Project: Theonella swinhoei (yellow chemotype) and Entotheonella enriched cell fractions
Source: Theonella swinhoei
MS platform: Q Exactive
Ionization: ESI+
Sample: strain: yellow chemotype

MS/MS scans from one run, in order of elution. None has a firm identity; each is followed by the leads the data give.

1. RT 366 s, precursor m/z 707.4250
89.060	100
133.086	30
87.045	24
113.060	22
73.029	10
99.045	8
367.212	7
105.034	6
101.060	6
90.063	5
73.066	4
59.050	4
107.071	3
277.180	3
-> Low-mass fragments fit 89.060 C4H9O2+, 87.045 C4H7O2+, 73.029 C3H5O2+. Commonly read as 89.060 (polyethylene glycol unit), though other structures fit. Formula: undetermined. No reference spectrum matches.

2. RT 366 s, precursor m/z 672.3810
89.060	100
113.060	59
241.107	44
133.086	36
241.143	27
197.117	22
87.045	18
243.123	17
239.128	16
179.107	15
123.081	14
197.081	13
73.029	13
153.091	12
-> Low-mass fragments fit 89.060 C4H9O2+, 87.045 C4H7O2+, 73.029 C3H5O2+. Commonly read as 89.060 (polyethylene glycol unit), though other structures fit. Candidate ion formulas, none certain: C30H58NO15+ (97% of fragment height). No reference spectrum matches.

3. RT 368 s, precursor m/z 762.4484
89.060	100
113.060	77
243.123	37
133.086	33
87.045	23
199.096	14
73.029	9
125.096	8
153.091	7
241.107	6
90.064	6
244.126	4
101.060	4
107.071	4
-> Low-mass fragments fit 89.060 C4H9O2+, 87.045 C4H7O2+, 73.029 C3H5O2+. Commonly read as 89.060 (polyethylene glycol unit), though other structures fit. Formula: undetermined. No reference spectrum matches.

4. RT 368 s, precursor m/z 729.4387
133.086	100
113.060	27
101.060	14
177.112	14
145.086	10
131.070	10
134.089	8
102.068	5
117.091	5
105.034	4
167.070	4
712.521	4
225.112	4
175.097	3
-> Candidate ion formulas, none certain: C38H65O13+ (89% of fragment height); C45H61O8+ (89% of fragment height). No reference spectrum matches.

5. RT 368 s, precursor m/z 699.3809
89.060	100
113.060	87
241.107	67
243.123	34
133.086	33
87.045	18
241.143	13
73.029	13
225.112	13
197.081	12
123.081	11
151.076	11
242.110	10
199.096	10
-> Low-mass fragments fit 89.060 C4H9O2+, 87.045 C4H7O2+, 73.029 C3H5O2+. Commonly read as 89.060 (polyethylene glycol unit), though other structures fit. Candidate ion formulas, none certain: C32H59O16+ (100% of fragment height). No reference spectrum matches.

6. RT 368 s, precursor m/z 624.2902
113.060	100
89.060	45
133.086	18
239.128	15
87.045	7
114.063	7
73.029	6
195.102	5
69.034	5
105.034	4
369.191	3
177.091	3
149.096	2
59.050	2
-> Low-mass fragments fit 89.060 C4H9O2+, 87.045 C4H7O2+, 73.029 C3H5O2+. Commonly read as 89.060 (polyethylene glycol unit), though other structures fit. Candidate ion formulas, none certain: C27H46NO15+ (93% of fragment height). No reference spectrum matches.

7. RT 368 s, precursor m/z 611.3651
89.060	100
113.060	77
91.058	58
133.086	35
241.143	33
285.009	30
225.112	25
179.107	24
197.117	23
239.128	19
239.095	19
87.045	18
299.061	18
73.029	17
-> Low-mass fragments fit 89.060 C4H9O2+, 87.045 C4H7O2+, 73.029 C3H5O2+. Commonly read as 89.060 (polyethylene glycol unit), though other structures fit. Formula: undetermined. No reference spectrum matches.

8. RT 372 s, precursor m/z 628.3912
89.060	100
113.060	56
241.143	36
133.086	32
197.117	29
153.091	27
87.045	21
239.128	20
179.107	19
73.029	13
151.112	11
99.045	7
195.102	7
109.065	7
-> Tentative composition C29H58NO13+. Estimated probability 0.59.
Fragment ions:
- 73.029 C3H5O2+
- 87.045 C4H7O2+
- 89.060 C4H9O2+
- 99.045 C5H7O2+
- 109.065 C7H9O+
- 113.060 C6H9O2+
- 151.112 C10H15O+
- 153.091 C9H13O2+
- 179.107 C11H15O2+
- 195.102 C11H15O3+
- 197.117 C11H17O3+
- 239.128 C13H19O4+
- 241.143 C13H21O4+

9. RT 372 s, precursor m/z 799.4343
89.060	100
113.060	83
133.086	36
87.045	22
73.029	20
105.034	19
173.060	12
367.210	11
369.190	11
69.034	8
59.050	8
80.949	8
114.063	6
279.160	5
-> Low-mass fragments fit 89.060 C4H9O2+, 87.045 C4H7O2+, 73.029 C3H5O2+, 59.050 C3H7O+. Commonly read as 89.060 (polyethylene glycol unit), though other structures fit. Formula: undetermined. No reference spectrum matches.

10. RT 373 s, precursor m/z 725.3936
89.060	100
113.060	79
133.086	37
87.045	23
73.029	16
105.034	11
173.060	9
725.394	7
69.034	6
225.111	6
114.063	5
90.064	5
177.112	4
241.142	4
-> Low-mass fragments fit 89.060 C4H9O2+, 87.045 C4H7O2+, 73.029 C3H5O2+. Commonly read as 89.060 (polyethylene glycol unit), though other structures fit. Candidate ion formulas, none certain: C34H61O16+ (93% of fragment height). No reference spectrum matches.

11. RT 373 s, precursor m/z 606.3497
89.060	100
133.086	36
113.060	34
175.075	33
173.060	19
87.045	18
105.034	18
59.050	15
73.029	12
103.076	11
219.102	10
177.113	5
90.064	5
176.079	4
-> Low-mass fragments fit 89.060 C4H9O2+, 87.045 C4H7O2+, 73.029 C3H5O2+, 59.050 C3H7O+. Commonly read as 89.060 (polyethylene glycol unit), though other structures fit. Candidate ion formulas, none certain: C29H52NO12+ (94% of fragment height). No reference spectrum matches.

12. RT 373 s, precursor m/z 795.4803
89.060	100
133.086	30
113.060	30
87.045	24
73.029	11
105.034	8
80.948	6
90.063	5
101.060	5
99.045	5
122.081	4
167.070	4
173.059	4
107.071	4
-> Low-mass fragments fit 89.060 C4H9O2+, 87.045 C4H7O2+, 73.029 C3H5O2+. Commonly read as 89.060 (polyethylene glycol unit), though other structures fit. Formula: undetermined. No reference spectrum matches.

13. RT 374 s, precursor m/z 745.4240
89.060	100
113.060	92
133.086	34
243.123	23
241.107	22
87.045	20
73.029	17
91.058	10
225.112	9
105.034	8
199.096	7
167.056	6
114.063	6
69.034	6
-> Low-mass fragments fit 89.060 C4H9O2+, 87.045 C4H7O2+, 73.029 C3H5O2+. Commonly read as 89.060 (polyethylene glycol unit), though other structures fit. Candidate ion formulas, none certain: C34H65O17+ (93% of fragment height). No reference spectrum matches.

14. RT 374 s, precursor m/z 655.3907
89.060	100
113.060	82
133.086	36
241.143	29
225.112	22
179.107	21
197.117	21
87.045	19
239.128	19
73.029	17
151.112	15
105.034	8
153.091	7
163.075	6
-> Low-mass fragments fit 89.060 C4H9O2+, 87.045 C4H7O2+, 73.029 C3H5O2+. Commonly read as 89.060 (polyethylene glycol unit), though other structures fit. Candidate ion formulas, none certain: C31H59O14+ (97% of fragment height). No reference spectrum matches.

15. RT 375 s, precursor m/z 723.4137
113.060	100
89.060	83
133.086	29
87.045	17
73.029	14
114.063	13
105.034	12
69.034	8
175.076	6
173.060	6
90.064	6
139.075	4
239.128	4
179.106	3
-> Low-mass fragments fit 89.060 C4H9O2+, 87.045 C4H7O2+, 73.029 C3H5O2+. Commonly read as 89.060 (polyethylene glycol unit), though other structures fit. Candidate ion formulas, none certain: C35H63O15+ (88% of fragment height); C42H59O10+ (88% of fragment height). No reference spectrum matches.

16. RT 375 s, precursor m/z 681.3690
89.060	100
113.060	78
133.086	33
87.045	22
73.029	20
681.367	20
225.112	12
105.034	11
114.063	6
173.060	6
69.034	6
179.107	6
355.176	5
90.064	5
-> Tentative composition C30H58NaO15+. Another ion of the same compound would help confirm this. Estimated probability 0.60.
Fragment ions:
- 69.034 C4H5O+
- 73.029 C3H5O2+
- 87.045 C4H7O2+
- 89.060 C4H9O2+
- 105.034 C7H5O+
- 113.060 C6H9O2+
- 681.367 precursor

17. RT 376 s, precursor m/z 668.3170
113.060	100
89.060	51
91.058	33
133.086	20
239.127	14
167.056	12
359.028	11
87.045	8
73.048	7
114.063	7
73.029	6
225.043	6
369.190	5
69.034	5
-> Low-mass fragments fit 89.060 C4H9O2+, 87.045 C4H7O2+, 73.029 C3H5O2+. Commonly read as 89.060 (polyethylene glycol unit), though other structures fit. Formula: undetermined. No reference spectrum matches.

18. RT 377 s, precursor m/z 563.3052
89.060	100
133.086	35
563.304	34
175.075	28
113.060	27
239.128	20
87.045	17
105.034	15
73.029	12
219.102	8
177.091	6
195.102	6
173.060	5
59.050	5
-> Low-mass fragments fit 89.060 C4H9O2+, 87.045 C4H7O2+, 73.029 C3H5O2+. Commonly read as 89.060 (polyethylene glycol unit), though other structures fit. Candidate ion formulas, none certain: C27H47O12+ (94% of fragment height). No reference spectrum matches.

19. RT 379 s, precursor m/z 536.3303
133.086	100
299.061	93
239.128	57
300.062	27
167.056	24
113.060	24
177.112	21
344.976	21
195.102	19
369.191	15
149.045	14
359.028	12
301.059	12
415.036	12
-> Likely siloxane background ion. Estimated probability 0.95.

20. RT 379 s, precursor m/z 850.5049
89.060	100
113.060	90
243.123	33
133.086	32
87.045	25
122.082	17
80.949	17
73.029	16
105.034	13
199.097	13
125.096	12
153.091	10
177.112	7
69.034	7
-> Low-mass fragments fit 122.082 C4H12NO3+, 89.060 C4H9O2+, 87.045 C4H7O2+, 73.029 C3H5O2+. Commonly read as 89.060 (polyethylene glycol unit), though other structures fit. Formula: undetermined. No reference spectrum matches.

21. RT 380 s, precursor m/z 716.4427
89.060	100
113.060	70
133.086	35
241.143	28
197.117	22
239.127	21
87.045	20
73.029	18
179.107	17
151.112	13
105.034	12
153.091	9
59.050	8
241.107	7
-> Low-mass fragments fit 89.060 C4H9O2+, 87.045 C4H7O2+, 73.029 C3H5O2+, 59.050 C3H7O+. Commonly read as 89.060 (polyethylene glycol unit), though other structures fit. Candidate ion formulas, none certain: C33H66NO15+ (100% of fragment height). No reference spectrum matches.

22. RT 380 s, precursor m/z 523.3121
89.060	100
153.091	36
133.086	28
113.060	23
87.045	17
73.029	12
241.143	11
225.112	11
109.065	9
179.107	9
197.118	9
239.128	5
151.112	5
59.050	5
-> Low-mass fragments fit 89.060 C4H9O2+, 87.045 C4H7O2+, 73.029 C3H5O2+, 59.050 C3H7O+. Commonly read as 89.060 (polyethylene glycol unit), though other structures fit. Candidate ion formulas, none certain: C25H47O11+ (92% of fragment height). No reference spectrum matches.

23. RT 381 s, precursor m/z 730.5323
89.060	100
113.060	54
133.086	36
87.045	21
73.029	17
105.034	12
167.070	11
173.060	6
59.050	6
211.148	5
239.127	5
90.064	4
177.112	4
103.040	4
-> Tentative composition C36H76NO13+. This spectrum alone may not be enough to confirm it. Estimated probability 0.66.
Fragment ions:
- 59.050 C3H7O+
- 73.029 C3H5O2+
- 87.045 C4H7O2+
- 89.060 C4H9O2+
- 103.040 C4H7O3+
- 105.034 C7H5O+
- 113.060 C6H9O2+
- 167.070 C9H11O3+
- 177.112 C8H17O4+
- 211.148 C16H19+
- 239.127 C13H19O4+
Ranked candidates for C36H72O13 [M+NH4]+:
- CC(O)COC(C)COC(C)COC(C)COC(C)COC(C)COC(C)COC(C)COC(C)COC(C)COC(C)COCC1CO1 (in silico) 0.10
- other 0.90

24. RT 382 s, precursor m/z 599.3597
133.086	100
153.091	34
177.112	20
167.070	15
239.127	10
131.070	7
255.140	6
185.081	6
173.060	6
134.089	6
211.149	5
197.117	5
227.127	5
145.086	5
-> Candidate ion formulas, none certain: C35H51O8+ (93% of fragment height). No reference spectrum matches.

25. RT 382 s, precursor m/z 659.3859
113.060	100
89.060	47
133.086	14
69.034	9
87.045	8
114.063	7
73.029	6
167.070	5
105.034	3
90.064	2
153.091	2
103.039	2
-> Tentative composition C30H59O15+. Another ion of the same compound would help confirm this. Estimated probability 0.70.
Fragment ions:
- 69.034 C4H5O+
- 73.029 C3H5O2+
- 87.045 C4H7O2+
- 89.060 C4H9O2+
- 113.060 C6H9O2+
- 167.070 C9H11O3+

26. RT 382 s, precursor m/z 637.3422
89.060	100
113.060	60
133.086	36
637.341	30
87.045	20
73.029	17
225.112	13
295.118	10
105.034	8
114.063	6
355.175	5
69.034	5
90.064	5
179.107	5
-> [M+Na]+ of C28H54O14; best candidate, uncertain: C=C(C)C(=O)OCCOCCOCCOCCOCCOCCOCCOCCOCCOCCOCCOCCO. Another ion of the same compound would help confirm this. Estimated probability 0.54.
Fragment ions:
- 69.034 C4H5O+
- 73.029 C3H5O2+
- 87.045 C4H7O2+
- 89.060 C4H9O2+
- 105.034 C7H5O+
- 113.060 C6H9O2+
- 355.175 C16H28NaO7+
- 637.341 precursor

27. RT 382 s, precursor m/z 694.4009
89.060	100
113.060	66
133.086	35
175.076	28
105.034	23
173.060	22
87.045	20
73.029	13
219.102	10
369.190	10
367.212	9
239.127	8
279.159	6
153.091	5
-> Low-mass fragments fit 89.060 C4H9O2+, 87.045 C4H7O2+, 73.029 C3H5O2+. Commonly read as 89.060 (polyethylene glycol unit), though other structures fit. Candidate ion formulas, none certain: C33H60NO14+ (100% of fragment height). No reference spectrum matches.

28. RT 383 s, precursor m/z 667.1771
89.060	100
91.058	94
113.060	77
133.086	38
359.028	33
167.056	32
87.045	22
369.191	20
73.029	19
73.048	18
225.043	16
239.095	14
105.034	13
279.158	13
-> Low-mass fragments fit 89.060 C4H9O2+, 87.045 C4H7O2+, 73.029 C3H5O2+. Commonly read as 89.060 (polyethylene glycol unit), though other structures fit. Formula: undetermined. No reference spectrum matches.

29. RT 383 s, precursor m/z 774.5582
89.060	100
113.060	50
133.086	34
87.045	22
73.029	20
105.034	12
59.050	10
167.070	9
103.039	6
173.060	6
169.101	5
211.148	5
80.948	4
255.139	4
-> Low-mass fragments fit 103.039 C4H7O3+, 89.060 C4H9O2+, 87.045 C4H7O2+, 73.029 C3H5O2+, 59.050 C3H7O+. Commonly read as 89.060 (polyethylene glycol unit), though other structures fit. Formula: undetermined. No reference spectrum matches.
